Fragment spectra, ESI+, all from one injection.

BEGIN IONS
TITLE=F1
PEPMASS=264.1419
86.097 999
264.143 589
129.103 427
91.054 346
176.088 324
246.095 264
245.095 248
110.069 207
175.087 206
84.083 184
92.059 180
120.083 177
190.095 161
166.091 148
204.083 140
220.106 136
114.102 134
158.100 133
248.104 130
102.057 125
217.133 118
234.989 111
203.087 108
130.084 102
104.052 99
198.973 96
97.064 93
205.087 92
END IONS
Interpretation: Low-mass fragments fit 91.054 C7H7+, 86.097 C5H12N+. Commonly read as 91.054 (benzyl or tropylium), 86.097 (leucine or isoleucine immonium), though other structures fit. tR 123 s.

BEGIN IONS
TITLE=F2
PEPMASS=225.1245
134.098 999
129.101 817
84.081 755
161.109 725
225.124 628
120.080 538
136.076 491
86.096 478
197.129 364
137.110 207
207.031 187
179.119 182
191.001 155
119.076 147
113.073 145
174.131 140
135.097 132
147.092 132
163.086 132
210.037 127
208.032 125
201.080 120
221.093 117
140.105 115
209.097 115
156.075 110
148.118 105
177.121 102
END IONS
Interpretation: Best ion formula, uncertain: C11H17N2O3+. tR 123 s.

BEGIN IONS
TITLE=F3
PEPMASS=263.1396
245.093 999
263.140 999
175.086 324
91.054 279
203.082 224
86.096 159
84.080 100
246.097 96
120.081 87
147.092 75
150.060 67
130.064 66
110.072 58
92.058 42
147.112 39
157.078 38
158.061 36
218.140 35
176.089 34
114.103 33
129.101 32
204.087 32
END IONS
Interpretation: Composition C14H19N2O3+; not identified further. A better scan would help confirm this. tR 125 s.

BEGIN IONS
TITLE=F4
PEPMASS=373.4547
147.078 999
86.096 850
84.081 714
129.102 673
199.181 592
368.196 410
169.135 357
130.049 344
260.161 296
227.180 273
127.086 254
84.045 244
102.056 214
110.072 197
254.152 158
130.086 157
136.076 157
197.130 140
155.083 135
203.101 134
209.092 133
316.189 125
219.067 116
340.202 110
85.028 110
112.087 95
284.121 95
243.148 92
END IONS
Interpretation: Low-mass fragments fit 169.135 C9H17N2O+, 136.076 C8H10NO+, 102.056 C4H8NO2+, 86.096 C5H12N+, 85.028 C4H5O2+, 84.081 C5H10N+, 84.045 C4H6NO+. Commonly read as 136.076 (tyrosine immonium), 86.096 (leucine or isoleucine immonium), 84.081 (lysine or pipecolate immonium), though other structures fit. tR 128 s.

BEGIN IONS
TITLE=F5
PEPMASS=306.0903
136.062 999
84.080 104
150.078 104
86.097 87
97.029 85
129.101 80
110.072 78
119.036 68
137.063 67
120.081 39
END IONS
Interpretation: Low-mass fragments fit 97.029 C5H5O2+, 86.097 C5H12N+, 84.080 C5H10N+. tR 131 s.

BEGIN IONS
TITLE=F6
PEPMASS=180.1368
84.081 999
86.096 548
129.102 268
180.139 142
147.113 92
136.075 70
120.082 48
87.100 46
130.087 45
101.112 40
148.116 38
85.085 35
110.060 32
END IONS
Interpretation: Low-mass fragments fit 86.096 C5H12N+, 84.081 C5H10N+. Commonly read as 86.096 (leucine or isoleucine immonium), 84.081 (lysine or pipecolate immonium), though other structures fit. tR 131 s.

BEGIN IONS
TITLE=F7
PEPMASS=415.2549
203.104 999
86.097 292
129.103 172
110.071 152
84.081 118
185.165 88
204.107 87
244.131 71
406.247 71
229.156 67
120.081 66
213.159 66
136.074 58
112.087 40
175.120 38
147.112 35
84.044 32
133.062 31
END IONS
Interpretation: Best ion formula, uncertain: C19H35N4O6+. A better scan would help confirm this. Confidence 0.66. tR 131 s.
Peak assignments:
- 84.081 = C5H10N+
- 86.097 = C5H12N+
- 110.071 = C5H8N3+
- 120.081 = C8H10N+
- 129.103 = C6H13N2O+
- 185.165 = C10H21N2O+
- 203.104 = C8H15N2O4+
- 213.159 = C11H21N2O2+
- 229.156 = C11H21N2O3+
- 244.131 = C10H18N3O4+

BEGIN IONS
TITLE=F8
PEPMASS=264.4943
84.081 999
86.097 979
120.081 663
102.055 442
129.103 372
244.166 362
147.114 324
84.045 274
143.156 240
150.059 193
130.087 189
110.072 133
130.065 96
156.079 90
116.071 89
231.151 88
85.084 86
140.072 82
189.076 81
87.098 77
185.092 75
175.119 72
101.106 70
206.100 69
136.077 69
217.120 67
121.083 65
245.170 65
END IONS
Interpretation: Unassigned. tR 131 s.

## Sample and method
Source: Gordonibacter sp.
Mass spectrometer: maXis
Preparation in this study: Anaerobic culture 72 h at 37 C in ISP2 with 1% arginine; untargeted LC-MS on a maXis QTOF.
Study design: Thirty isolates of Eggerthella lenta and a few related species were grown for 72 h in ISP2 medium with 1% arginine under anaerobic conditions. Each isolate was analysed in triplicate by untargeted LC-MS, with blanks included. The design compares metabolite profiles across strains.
This injection: setting: anaerobic, 37 C; method: maXis; medium: ISP2 with 1% arginine; time: 72 h; strain: 28C
Data set: UCSF E lenta cultures of 30 isolates
